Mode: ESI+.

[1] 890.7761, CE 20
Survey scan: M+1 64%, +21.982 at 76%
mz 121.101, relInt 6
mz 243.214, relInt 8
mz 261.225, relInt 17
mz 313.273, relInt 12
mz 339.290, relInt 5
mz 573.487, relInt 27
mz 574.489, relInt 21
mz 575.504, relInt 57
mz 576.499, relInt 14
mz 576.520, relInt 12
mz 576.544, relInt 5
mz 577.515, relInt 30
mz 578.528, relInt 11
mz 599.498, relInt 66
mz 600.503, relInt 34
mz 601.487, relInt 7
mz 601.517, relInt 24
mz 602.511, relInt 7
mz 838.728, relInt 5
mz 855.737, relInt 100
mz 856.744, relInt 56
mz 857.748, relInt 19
Composition C55H104NO7+; not identified further. tR 7.1 min.

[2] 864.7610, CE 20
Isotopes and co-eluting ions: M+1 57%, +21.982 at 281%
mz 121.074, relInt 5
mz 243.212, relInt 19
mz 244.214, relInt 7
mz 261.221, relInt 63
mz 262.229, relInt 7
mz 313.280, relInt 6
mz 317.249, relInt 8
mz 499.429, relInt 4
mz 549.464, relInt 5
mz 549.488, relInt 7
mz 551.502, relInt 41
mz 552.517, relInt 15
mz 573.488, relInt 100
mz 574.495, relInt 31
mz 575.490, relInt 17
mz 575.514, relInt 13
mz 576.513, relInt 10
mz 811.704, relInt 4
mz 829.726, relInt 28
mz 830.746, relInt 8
Composition C53H102NO7+; not identified further. Class: Glycerolipids. tR 7.1 min.
Annotated peaks: 829.726 C53H97O6+ (loss of H2O + NH3); 574.495 C37H66O4+•; 551.502 C35H67O4+; 549.488 C35H65O4+; 317.249 C21H33O2+; 261.221 C18H29O+; 243.212 C18H27+

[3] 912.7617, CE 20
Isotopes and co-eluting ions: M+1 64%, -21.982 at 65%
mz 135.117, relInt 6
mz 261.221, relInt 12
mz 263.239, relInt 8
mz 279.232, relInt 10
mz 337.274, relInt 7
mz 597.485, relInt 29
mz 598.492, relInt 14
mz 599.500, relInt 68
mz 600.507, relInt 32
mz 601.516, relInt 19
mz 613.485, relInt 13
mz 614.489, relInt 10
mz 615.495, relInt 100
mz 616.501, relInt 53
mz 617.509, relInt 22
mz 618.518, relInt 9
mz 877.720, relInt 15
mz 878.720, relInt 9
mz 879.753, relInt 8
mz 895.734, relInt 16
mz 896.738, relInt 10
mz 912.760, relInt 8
Composition C57H102NO7+; not identified further. tR 7.1 min.

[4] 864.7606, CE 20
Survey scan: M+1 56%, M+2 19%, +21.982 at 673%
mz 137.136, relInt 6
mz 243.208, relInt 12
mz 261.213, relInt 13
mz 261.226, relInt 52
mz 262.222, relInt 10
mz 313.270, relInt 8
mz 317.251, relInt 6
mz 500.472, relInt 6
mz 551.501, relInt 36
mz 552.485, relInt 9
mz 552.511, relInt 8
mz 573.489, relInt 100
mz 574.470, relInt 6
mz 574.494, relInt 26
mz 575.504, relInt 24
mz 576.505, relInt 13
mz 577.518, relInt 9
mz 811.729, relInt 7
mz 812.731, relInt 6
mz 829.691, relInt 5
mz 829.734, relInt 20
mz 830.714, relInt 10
Ion formula probably C53H102NO7+. This scan alone may not settle the call. Some main peaks are unassigned, so the spectrum may be mixed. tR 7.1 min.

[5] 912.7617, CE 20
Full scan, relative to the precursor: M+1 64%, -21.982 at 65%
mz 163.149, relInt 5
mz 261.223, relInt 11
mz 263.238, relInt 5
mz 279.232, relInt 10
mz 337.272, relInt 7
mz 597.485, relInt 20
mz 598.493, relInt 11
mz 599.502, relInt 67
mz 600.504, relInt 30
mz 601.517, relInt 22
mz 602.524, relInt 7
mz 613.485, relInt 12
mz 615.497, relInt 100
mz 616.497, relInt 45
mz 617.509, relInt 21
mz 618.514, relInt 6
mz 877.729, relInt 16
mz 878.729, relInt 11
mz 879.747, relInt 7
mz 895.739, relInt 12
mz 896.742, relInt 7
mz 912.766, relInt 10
Ion formula probably C57H102NO7+. tR 7.2 min.
Annotated peaks: 912.766 C57H102NO7+ (precursor); 895.739 C57H99O7+ (loss of NH3); 877.729 C57H97O6+ (loss of H2O + NH3); 615.497 C39H67O5+; 613.485 C39H65O5+; 601.517 C39H69O4+; 599.502 C39H67O4+; 598.493 C39H66O4+•; 597.485 C39H65O4+; 337.272 C21H37O3+; 279.232 C18H31O2+; 263.238 C18H31O+; 261.223 C18H29O+

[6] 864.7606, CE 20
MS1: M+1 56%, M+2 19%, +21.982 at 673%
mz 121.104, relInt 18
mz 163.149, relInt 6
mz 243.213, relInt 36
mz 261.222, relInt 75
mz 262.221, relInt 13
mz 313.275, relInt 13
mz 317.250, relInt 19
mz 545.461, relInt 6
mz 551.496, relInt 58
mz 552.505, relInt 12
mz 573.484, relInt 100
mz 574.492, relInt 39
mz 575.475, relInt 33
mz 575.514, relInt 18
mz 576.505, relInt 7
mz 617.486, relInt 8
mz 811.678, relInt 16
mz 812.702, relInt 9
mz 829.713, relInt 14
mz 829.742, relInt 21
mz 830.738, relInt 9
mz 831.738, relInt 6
Ion formula probably C53H102NO7+. This scan alone may not settle the call. tR 7.2 min.

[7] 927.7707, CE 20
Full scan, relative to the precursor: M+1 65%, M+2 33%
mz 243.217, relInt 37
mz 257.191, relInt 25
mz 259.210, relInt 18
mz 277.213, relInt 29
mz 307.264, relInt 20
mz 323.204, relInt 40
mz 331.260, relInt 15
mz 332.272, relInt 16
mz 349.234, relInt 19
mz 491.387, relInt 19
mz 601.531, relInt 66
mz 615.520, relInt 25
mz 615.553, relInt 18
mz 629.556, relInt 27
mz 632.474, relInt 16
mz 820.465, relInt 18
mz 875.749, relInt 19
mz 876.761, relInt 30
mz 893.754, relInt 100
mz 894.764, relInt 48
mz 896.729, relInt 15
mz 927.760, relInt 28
Composition C57H103N2O7+; not identified further. Another ion of the same compound would help confirm this. tR 7.2 min.
Annotated peaks: 896.729 C56H98NO7+ (loss of CH5N); 875.749 C53H99N2O7+ (loss of C4H4); 632.474 C37H64N2O6+•; 615.553 C37H75O6+; 615.520 C36H71O7+; 601.531 C38H69N2O3+; 349.234 C16H33N2O6+; 332.272 C22H36O2+•; 331.260 C17H35N2O4+; 307.264 C20H35O2+; 277.213 C13H29N2O4+; 257.191 C18H25O+

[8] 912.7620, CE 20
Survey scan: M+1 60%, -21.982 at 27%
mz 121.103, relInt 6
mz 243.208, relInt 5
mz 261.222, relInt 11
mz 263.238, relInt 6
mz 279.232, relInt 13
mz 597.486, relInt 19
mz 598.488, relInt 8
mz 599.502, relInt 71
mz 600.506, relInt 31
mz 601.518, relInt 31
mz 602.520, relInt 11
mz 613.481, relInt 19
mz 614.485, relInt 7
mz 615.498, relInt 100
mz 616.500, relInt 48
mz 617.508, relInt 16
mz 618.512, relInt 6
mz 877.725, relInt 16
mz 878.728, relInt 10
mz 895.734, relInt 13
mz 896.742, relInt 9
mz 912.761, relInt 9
Ion formula probably C57H102NO7+. tR 7.2 min.
Annotated peaks: 912.761 C57H102NO7+ (precursor); 895.734 C57H99O7+ (loss of NH3); 878.728 C56H96NO6+ (loss of CH6O); 877.725 C57H97O6+ (loss of H2O + NH3); 615.498 C39H67O5+; 613.481 C39H65O5+; 601.518 C39H69O4+; 599.502 C39H67O4+; 597.486 C39H65O4+; 279.232 C18H31O2+; 263.238 C18H31O+; 261.222 C18H29O+

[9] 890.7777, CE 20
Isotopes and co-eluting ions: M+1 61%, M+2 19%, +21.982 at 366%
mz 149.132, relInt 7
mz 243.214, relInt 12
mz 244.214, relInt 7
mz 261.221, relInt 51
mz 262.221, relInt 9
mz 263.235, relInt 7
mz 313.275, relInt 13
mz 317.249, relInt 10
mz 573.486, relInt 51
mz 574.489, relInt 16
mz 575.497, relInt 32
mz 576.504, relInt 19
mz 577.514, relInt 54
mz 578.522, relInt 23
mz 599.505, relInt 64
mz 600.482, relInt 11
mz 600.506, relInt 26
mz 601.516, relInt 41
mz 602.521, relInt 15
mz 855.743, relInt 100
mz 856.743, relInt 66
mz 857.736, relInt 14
Composition C55H104NO7+; not identified further. Class: Glycerolipids. This scan alone may not settle the call. tR 7.2 min.
Annotated peaks: 856.743 C54H98NO6+ (loss of CH6O); 855.743 C55H99O6+ (loss of H2O + NH3); 601.516 C39H69O4+; 600.482 C34H66NO7+; 573.486 C37H65O4+; 317.249 C21H33O2+; 313.275 C19H37O3+; 261.221 C18H29O+; 149.132 C11H17+

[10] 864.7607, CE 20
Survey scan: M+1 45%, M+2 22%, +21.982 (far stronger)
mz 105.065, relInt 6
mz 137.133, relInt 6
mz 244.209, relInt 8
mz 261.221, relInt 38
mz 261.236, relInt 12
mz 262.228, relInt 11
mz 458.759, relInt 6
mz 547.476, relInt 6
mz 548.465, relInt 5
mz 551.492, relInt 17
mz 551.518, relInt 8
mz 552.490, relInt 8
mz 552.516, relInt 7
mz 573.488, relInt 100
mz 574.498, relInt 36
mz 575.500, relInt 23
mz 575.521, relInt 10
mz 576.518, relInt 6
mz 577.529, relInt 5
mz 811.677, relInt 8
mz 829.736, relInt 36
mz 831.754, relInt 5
Ion formula probably C53H102NO7+. tR 7.2 min.

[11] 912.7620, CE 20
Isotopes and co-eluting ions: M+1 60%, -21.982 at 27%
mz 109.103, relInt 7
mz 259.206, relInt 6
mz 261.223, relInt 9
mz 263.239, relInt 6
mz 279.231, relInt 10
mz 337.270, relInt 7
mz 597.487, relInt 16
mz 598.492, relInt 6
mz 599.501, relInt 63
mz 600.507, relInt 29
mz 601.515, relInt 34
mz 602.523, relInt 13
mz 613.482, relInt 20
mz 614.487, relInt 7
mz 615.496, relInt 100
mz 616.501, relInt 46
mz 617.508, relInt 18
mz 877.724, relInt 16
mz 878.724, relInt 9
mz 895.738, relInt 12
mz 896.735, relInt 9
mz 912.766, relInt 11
Ion formula probably C57H102NO7+. tR 7.2 min.
Annotated peaks: 912.766 C57H102NO7+ (precursor); 896.735 C56H98NO7+ (loss of CH4); 895.738 C57H99O7+ (loss of NH3); 878.724 C56H96NO6+ (loss of CH6O); 877.724 C57H97O6+ (loss of H2O + NH3); 615.496 C39H67O5+; 613.482 C39H65O5+; 599.501 C39H67O4+; 597.487 C39H65O4+; 279.231 C18H31O2+; 263.239 C18H31O+; 261.223 C18H29O+; 259.206 C18H27O+

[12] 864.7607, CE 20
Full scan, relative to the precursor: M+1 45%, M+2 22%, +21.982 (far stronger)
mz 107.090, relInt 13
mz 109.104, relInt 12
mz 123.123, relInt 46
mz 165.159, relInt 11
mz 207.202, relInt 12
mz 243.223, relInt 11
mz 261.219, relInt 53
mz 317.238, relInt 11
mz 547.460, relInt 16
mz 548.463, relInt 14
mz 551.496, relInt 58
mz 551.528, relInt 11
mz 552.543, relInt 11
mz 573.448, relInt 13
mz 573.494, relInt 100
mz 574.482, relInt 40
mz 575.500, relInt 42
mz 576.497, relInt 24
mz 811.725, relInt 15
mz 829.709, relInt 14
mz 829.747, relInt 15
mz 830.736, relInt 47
Ion formula probably C53H102NO7+. This scan alone may not settle the call. tR 7.2 min.
Annotated peaks: 830.736 C53H98O6+•; 829.747 C53H99NO5+•; 576.497 C36H66NO4+; 575.500 C37H67O4+; 547.460 C34H61NO4+•

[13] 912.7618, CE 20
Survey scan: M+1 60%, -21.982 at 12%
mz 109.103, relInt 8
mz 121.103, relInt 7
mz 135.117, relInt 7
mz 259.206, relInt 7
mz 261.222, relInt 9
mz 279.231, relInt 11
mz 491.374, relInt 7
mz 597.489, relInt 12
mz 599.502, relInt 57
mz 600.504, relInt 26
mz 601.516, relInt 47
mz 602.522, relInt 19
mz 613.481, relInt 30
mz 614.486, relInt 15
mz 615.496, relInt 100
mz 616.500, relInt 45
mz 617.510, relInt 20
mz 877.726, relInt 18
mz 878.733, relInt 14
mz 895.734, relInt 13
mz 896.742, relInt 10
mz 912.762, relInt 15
Ion formula probably C57H102NO7+. tR 7.2 min.
Annotated peaks: 912.762 C57H102NO7+ (precursor); 896.742 C57H100O7+•; 895.734 C57H99O7+ (loss of NH3); 878.733 C57H98O6+•; 877.726 C57H97O6+ (loss of H2O + NH3); 615.496 C39H67O5+; 613.481 C39H65O5+; 601.516 C39H69O4+; 599.502 C39H67O4+; 597.489 C39H65O4+; 491.374 C30H51O5+; 279.231 C18H31O2+; 261.222 C18H29O+; 259.206 C18H27O+; 135.117 C10H15+

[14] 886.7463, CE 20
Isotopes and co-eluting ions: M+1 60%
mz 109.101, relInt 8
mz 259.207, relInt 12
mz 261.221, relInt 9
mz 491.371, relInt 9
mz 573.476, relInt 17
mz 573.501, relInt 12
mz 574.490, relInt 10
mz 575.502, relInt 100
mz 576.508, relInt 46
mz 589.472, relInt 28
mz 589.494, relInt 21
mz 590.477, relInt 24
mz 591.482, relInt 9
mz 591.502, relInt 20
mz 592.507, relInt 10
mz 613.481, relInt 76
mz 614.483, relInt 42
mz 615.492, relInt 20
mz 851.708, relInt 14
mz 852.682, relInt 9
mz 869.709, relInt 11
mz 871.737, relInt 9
Composition C55H100NO7+; not identified further. Class: Glycerolipids. This scan alone may not settle the call. tR 7.2 min.
Annotated peaks: 851.708 C55H95O6+ (loss of H2O + NH3); 613.481 C39H65O5+; 591.502 C37H67O5+; 590.477 C36H64NO5+; 589.472 C36H63NO5+•; 575.502 C37H67O4+; 491.371 C30H51O5+; 261.221 C18H29O+; 259.207 C18H27O+; 109.101 C8H13+

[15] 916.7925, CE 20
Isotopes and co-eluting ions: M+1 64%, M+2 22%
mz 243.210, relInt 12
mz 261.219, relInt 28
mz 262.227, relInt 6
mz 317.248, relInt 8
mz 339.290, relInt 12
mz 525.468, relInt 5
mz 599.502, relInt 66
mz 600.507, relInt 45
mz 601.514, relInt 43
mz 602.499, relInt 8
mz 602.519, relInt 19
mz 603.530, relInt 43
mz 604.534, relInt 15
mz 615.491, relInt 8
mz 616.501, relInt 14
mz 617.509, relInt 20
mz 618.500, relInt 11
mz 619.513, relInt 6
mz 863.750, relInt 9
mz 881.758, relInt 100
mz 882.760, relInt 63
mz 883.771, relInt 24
Composition C57H106NO7+; not identified further. This scan alone may not settle the call. tR 7.2 min.

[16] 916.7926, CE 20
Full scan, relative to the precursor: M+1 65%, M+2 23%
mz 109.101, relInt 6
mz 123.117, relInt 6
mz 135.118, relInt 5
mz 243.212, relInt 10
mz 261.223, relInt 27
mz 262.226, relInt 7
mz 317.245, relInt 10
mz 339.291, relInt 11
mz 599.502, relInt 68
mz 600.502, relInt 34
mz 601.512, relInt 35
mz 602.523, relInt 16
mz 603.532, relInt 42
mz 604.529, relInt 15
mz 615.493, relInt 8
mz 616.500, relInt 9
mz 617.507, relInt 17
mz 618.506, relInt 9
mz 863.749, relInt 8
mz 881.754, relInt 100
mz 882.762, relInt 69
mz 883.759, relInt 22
Composition C57H106NO7+; not identified further. This scan alone may not settle the call. tR 7.2 min.

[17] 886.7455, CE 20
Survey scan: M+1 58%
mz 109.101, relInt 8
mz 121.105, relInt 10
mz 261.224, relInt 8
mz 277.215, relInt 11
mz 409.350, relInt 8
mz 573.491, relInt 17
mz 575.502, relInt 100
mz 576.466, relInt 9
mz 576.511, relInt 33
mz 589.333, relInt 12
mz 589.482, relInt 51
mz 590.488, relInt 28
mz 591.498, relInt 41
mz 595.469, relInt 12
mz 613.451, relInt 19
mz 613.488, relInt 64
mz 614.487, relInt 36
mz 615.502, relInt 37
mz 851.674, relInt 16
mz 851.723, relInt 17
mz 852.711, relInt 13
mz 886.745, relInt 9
Composition C55H100NO7+; not identified further. Class: Glycerolipids. This scan alone may not settle the call. tR 7.2 min.
Annotated peaks: 886.745 C55H100NO7+ (precursor); 852.711 C54H94NO6+ (loss of CH6O); 614.487 C39H66O5+•; 591.498 C37H67O5+; 590.488 C37H66O5+•; 589.482 C37H65O5+; 576.511 C37H68O4+•; 576.466 C35H62NO5+; 575.502 C37H67O4+; 573.491 C37H65O4+; 277.215 C18H29O2+; 109.101 C8H13+

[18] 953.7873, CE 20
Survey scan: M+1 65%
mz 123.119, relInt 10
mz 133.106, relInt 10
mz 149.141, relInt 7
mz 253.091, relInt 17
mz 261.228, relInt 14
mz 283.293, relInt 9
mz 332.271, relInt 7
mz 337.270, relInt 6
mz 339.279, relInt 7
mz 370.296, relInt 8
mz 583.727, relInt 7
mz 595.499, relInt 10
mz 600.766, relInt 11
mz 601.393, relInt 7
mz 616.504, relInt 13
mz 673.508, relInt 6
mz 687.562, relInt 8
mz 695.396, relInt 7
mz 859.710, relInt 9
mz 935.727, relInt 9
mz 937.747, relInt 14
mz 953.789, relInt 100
Ion formula probably C59H105N2O7+. Another ion of the same compound would help confirm this. tR 7.2 min.

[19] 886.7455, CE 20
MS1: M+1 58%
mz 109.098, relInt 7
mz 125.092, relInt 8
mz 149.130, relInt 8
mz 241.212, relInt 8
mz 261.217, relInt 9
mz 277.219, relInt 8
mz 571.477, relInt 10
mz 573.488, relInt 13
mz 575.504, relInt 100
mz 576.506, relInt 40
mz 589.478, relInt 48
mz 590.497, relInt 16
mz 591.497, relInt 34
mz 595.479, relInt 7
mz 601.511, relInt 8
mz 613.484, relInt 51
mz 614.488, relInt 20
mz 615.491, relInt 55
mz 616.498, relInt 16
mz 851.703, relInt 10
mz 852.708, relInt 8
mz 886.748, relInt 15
C55H100NO7+; most likely C55H96O7 as [M+NH4]+. No structure assigned. Class: Glycerolipids. This scan alone may not settle the call. tR 7.3 min.
Annotated peaks: 886.748 C55H100NO7+ (precursor); 852.708 C54H94NO6+ (loss of CH6O); 613.484 C39H65O5+; 591.497 C37H67O5+; 590.497 C33H68NO7+; 575.504 C37H67O4+; 573.488 C37H65O4+

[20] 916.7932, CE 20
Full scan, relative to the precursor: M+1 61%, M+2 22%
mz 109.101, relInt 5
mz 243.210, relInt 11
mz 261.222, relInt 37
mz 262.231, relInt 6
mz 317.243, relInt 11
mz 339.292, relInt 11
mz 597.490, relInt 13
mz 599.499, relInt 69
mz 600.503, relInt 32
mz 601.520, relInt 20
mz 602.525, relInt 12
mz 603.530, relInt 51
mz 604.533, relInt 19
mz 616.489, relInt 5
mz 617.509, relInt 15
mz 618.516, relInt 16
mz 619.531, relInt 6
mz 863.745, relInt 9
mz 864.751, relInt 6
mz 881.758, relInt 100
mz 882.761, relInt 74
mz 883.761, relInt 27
Composition C57H106NO7+; not identified further. This scan alone may not settle the call. tR 7.3 min.

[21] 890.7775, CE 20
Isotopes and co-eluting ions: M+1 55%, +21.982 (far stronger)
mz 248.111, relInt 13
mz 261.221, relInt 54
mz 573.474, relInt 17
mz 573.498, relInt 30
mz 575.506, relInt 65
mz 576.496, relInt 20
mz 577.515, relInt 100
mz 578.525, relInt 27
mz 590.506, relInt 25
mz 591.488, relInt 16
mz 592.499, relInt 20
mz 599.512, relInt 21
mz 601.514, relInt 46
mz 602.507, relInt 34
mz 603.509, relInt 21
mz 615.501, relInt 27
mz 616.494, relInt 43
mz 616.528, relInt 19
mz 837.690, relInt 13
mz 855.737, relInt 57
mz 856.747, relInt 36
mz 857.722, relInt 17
Ion formula probably C55H104NO7+. tR 7.3 min.

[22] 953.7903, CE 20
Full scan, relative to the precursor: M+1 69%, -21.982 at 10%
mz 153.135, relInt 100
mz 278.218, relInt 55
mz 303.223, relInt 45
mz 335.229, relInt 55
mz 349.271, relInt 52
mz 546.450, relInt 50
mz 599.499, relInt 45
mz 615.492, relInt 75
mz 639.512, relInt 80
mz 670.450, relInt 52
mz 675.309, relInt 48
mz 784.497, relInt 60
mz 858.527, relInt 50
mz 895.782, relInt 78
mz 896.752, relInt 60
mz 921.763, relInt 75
Composition C59H105N2O7+; not identified further. Another ion of the same compound would help confirm this. tR 7.3 min.
Annotated peaks: 921.763 C58H101N2O6+ (loss of CH4O); 895.782 C57H103N2O5+ (loss of C2H2O2); 639.512 C40H67N2O4+; 615.492 C34H67N2O7+; 599.499 C34H67N2O6+; 546.450 C34H60NO4+; 349.271 C17H37N2O5+

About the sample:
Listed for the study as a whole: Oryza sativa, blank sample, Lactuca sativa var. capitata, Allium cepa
Acquired on: Waters Xevo G2 Q-Tof
This injection: cultivar: Masshokutou; tissue: seed; bio material: MAFF:JP27603; organism: Glycine max; biomaterial provider: NARO Genebank
Study: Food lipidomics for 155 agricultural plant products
